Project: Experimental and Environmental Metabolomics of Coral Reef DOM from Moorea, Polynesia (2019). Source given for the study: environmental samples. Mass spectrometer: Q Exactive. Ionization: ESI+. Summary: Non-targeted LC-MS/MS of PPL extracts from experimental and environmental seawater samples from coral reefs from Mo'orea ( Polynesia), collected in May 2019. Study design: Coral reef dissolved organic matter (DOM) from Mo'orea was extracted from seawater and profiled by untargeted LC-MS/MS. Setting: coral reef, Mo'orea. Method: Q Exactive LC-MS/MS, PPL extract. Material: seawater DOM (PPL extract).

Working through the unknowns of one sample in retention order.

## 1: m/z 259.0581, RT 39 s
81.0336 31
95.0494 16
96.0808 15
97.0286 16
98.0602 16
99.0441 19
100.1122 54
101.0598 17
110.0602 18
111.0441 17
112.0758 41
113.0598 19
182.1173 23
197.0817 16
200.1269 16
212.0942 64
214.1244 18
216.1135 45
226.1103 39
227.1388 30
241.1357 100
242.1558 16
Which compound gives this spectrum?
Ion formula probably C12H12NaO5+. Another ion of the same compound would help confirm this.

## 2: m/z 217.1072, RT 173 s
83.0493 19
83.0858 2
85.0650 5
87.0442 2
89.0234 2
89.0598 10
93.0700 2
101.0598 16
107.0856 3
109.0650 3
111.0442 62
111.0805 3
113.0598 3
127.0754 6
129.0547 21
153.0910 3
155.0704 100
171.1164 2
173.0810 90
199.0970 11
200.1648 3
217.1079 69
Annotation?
Tentatively Lactone G (AA-DEG), O=C1CCCCC(=O)OCCOCCO1 or a related isomer (C10H16O5, [M+H]+). (p = 0.61).
Chance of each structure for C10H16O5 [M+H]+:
  0.22 Lactone G (AA-DEG), O=C1CCCCC(=O)OCCOCCO1
  0.78 not listed
Peak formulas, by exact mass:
  83.0493 C5H7O+
  85.0650 C5H9O+
  89.0598 C4H9O2+
  101.0598 C5H9O2+
  111.0442 C6H7O2+
  127.0754 C7H11O2+
  129.0547 C6H9O3+
  155.0704 C8H11O3+
  173.0810 C8H13O4+
  199.0970 C10H15O4+
  217.1079 precursor

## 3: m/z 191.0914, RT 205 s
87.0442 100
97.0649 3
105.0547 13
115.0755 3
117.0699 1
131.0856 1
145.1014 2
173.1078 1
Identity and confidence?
C8H15O5+; most likely C8H14O5 as [M+H]+. No structure assigned. (p = 0.88).
Chance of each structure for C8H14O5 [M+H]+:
  0.14 CC(O)CC(=O)OC(C)CC(=O)O
  0.86 not listed
Peak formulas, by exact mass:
  87.0442 C4H7O2+
  105.0547 C4H9O3+

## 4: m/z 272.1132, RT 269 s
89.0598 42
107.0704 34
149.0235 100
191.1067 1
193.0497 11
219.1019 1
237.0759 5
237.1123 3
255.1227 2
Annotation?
[M+NH4]+ of C12H14O6; best candidate, uncertain: 2-[2-(2-hydroxyethoxy)ethoxycarbonyl]benzoic acid, O=C(O)c1ccccc1C(=O)OCCOCCO. (p = 0.65).
Chance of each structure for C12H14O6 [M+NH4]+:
  0.65 2-[2-(2-hydroxyethoxy)ethoxycarbonyl]benzoic acid, O=C(O)c1ccccc1C(=O)OCCOCCO
  0.35 not listed
Peak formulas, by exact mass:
  89.0598 C4H9O2+
  107.0704 C4H11O3+
  149.0235 C8H5O3+
  193.0497 C10H9O4+
  237.0759 C12H13O5+

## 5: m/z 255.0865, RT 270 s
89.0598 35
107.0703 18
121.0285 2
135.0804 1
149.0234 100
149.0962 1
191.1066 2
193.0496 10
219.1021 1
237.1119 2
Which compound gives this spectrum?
[M+H]+ of C12H14O6; best candidate, uncertain: 2-[2-(2-hydroxyethoxy)ethoxycarbonyl]benzoic acid, O=C(O)c1ccccc1C(=O)OCCOCCO. Likely class: Benzene and substituted derivatives. (p = 0.57).
Chance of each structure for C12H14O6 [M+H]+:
  0.57 2-[2-(2-hydroxyethoxy)ethoxycarbonyl]benzoic acid, O=C(O)c1ccccc1C(=O)OCCOCCO
  0.05 bis(2-hydroxyethyl) benzene-1,2-dicarboxylate, O=C(OCCO)c1ccccc1C(=O)OCCO
  0.38 not listed
Peak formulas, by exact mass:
  89.0598 C4H9O2+
  107.0703 C4H11O3+
  149.0234 C8H5O3+
  193.0496 C10H9O4+

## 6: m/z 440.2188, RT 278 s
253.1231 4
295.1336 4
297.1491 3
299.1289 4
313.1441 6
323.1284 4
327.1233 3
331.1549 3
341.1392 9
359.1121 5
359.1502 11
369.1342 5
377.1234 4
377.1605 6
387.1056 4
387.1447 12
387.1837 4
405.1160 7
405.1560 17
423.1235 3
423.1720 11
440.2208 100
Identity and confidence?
No annotation.

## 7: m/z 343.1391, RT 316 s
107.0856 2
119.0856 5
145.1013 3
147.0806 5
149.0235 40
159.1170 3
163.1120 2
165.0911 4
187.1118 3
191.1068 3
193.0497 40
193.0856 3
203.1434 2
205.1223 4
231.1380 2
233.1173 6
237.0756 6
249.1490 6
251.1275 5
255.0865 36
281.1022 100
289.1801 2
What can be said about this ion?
Tentatively bis[2-(2-hydroxyethoxy)ethyl] benzene-1,4-dicarboxylate, O=C(OCCOCCO)c1ccc(C(=O)OCCOCCO)cc1 or a related isomer (C16H22O8, [M+H]+). (p = 0.51).
Chance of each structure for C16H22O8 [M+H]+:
  0.27 bis[2-(2-hydroxyethoxy)ethyl] benzene-1,4-dicarboxylate, O=C(OCCOCCO)c1ccc(C(=O)OCCOCCO)cc1
  0.06 bis[2-(2-hydroxyethoxy)ethyl] benzene-1,3-dicarboxylate, O=C(OCCOCCO)c1cccc(C(=O)OCCOCCO)c1
  0.67 not listed
Peak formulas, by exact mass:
  119.0856 C9H11+
  147.0806 C10H11O+
  149.0235 C8H5O3+
  165.0911 C10H13O2+
  193.0497 C10H9O4+
  233.1173 C14H17O3+
  237.0756 C12H13O5+
  251.1275 C14H19O4+
  255.0865 C12H15O6+
  281.1022 C14H17O6+

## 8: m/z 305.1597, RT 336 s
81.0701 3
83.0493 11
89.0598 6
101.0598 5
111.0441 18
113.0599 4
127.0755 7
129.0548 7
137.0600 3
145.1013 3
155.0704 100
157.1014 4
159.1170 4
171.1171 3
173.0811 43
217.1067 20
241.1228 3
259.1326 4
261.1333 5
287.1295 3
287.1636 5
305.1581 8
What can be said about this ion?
C14H25O7+; most likely C14H24O7 as [M+H]+. No structure assigned. (p = 0.85).
Chance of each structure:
  0.18 1,4,7,10,13-pentaoxacyclononadecane-14,19-dione, O=C1CCCCC(=O)OCCOCCOCCOCCO1 as [M+H]+
  0.04 bis[2-(2-hydroxyethoxy)ethyl] hexanedioate, O=C(CCCCC(=O)OCCOCCO)OCCOCCO as [M+H-H2O]+
  0.78 not listed
Peak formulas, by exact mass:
  83.0493 C5H7O+
  89.0598 C4H9O2+
  101.0598 C5H9O2+
  111.0441 C6H7O2+
  113.0599 C6H9O2+
  127.0755 C7H11O2+
  129.0548 C6H9O3+
  155.0704 C8H11O3+
  173.0811 C8H13O4+
  217.1067 C10H17O5+
  261.1333 C12H21O6+
  305.1581 precursor

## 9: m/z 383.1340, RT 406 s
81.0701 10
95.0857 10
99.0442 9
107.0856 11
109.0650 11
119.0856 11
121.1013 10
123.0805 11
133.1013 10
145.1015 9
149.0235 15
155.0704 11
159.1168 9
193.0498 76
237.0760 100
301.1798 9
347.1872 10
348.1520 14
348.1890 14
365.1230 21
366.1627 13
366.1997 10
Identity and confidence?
Precursor loses H2O to 365.1230, C6H10O4 to 237.0760. Ranked ion formulas (unconfirmed): C18H23O9+ 0.89. The first would be C18H22O9 as [M+H]+. Assuming C18H23O9+: peaks explained: 365.1230 C18H21O8+, 237.0760 C12H13O5+, 193.0498 C10H9O4+, 159.1168 C12H15+, 155.0704 C8H11O3+, 149.0235 C8H5O3+, 145.1015 C11H13+, 133.1013 C10H13+, 123.0805 C8H11O+, 121.1013 C9H13+, 119.0856 C9H11+, 109.0650 C7H9O+, 107.0856 C8H11+, 99.0442 C5H7O2+, 95.0857 C7H11+, 81.0701 C6H9+.

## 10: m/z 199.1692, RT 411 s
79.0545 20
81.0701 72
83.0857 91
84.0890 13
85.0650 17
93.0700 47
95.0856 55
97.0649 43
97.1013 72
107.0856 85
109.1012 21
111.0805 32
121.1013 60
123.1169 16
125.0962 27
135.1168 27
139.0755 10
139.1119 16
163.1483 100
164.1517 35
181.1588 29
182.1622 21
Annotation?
[M+H]+ of C12H22O2; best candidate, uncertain: 5-Dodecanolide, CCCCCCCC1CCCC(=O)O1. (p = 0.69).
Chance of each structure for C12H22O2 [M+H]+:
  0.69 5-Dodecanolide, CCCCCCCC1CCCC(=O)O1
  0.05 gamma-Dodecalactone, CCCCCCCCC1CCC(=O)O1
  0.05 7-Hexyloxepan-2-one, CCCCCCC1CCCCC(=O)O1
  0.21 not listed
Peak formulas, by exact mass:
  79.0545 C6H7+
  81.0701 C6H9+
  83.0857 C6H11+
  85.0650 C5H9O+
  93.0700 C7H9+
  95.0856 C7H11+
  97.0649 C6H9O+
  97.1013 C7H13+
  107.0856 C8H11+
  109.1012 C8H13+
  111.0805 C7H11O+
  121.1013 C9H13+
  123.1169 C9H15+
  125.0962 C8H13O+
  135.1168 C10H15+
  139.1119 C9H15O+
  163.1483 C12H19+
  181.1588 C12H21O+

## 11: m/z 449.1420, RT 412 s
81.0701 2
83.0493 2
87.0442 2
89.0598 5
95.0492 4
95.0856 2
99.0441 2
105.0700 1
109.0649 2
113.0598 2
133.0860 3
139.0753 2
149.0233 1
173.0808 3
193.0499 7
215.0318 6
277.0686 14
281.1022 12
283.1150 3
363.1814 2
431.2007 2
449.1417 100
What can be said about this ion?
Ion formula probably C20H26NaO10+. (p = 0.81).
Peak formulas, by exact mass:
  81.0701 C6H9+
  83.0493 C5H7O+
  87.0442 C4H7O2+
  89.0598 C4H9O2+
  95.0492 C6H7O+
  95.0856 C7H11+
  99.0441 C5H7O2+
  105.0700 C8H9+
  109.0649 C7H9O+
  113.0598 C6H9O2+
  133.0860 C6H13O3+
  139.0753 C8H11O2+
  149.0233 C8H5O3+
  173.0808 C8H13O4+
  193.0499 C10H9O4+
  215.0318 C10H8NaO4+
  277.0686 C12H14NaO6+
  281.1022 C14H17O6+
  283.1150 C12H20NaO6+
  449.1417 precursor

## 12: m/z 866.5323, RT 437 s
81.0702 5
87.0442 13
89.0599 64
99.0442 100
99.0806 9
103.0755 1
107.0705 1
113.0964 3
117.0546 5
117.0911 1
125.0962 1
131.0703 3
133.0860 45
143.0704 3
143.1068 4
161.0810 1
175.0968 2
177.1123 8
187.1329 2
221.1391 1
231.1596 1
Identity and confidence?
C39H80NO19+; most likely C39H76O19 as [M+NH4]+. No structure assigned. (p = 0.83).
Peak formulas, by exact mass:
  81.0702 C6H9+
  87.0442 C4H7O2+
  89.0599 C4H9O2+
  99.0442 C5H7O2+
  99.0806 C6H11O+
  117.0546 C5H9O3+
  133.0860 C6H13O3+
  143.1068 C8H15O2+
  177.1123 C8H17O4+

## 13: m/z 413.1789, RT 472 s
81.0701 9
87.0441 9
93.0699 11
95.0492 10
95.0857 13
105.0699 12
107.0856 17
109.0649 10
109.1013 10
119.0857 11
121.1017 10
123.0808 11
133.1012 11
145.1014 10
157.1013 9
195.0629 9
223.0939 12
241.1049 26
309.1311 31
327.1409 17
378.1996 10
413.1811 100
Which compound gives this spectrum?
C18H30NaO9+; most likely C18H30O9 as [M+Na]+. No structure assigned. This scan alone may not settle the call. (p = 0.84).
Peak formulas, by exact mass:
  81.0701 C6H9+
  87.0441 C4H7O2+
  93.0699 C7H9+
  95.0492 C6H7O+
  95.0857 C7H11+
  105.0699 C8H9+
  107.0856 C8H11+
  109.0649 C7H9O+
  109.1013 C8H13+
  119.0857 C9H11+
  121.1017 C9H13+
  123.0808 C8H11O+
  133.1012 C10H13+
  145.1014 C11H13+
  157.1013 C12H13+
  195.0629 C8H12NaO4+
  223.0939 C10H16NaO4+
  241.1049 C10H18NaO5+
  309.1311 C14H22NaO6+
  327.1409 C14H24NaO7+
  413.1811 precursor

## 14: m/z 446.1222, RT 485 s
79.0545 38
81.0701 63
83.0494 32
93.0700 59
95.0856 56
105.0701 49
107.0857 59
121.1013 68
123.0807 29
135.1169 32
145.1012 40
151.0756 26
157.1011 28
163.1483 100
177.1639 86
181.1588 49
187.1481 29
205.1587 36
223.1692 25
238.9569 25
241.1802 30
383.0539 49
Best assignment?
Low-mass fragments fit 163.1483 C12H19+, 157.1011 C12H13+, 145.1012 C11H13+, 135.1169 C10H15+, 123.0807 C8H11O+, 121.1013 C9H13+, 107.0857 C8H11+, 105.0701 C8H9+, 95.0856 C7H11+, 93.0700 C7H9+, 83.0494 C5H7O+, 81.0701 C6H9+, 79.0545 C6H7+. Ranked ion formulas (unconfirmed): C18H25NO10P+ 0.09.

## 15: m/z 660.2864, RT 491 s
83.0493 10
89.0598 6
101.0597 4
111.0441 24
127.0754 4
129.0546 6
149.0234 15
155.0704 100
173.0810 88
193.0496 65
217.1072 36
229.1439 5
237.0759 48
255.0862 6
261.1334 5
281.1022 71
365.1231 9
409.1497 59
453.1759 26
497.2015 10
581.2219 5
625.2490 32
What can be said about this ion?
Precursor loses H2O + NH3 to 625.2490. Ranked ion formulas (unconfirmed): C30H46NO15+ 0.83. The first would be C30H42O15 as [M+NH4]+. Assuming C30H46NO15+: main product ions: 625.2490 C30H41O14+, 581.2219 C28H37O13+, 497.2015 C24H33O11+, 453.1759 C22H29O10+, 409.1497 C20H25O9+, 365.1231 C18H21O8+, 281.1022 C14H17O6+, 261.1334 C12H21O6+, 255.0862 C12H15O6+, 237.0759 C12H13O5+, 229.1439 C12H21O4+, 217.1072 C10H17O5+, 193.0496 C10H9O4+, 173.0810 C8H13O4+, 155.0704 C8H11O3+, 149.0234 C8H5O3+, 129.0546 C6H9O3+, 127.0754 C7H11O2+, 111.0441 C6H7O2+, 101.0597 C5H9O2+, 89.0598 C4H9O2+, 83.0493 C5H7O+.
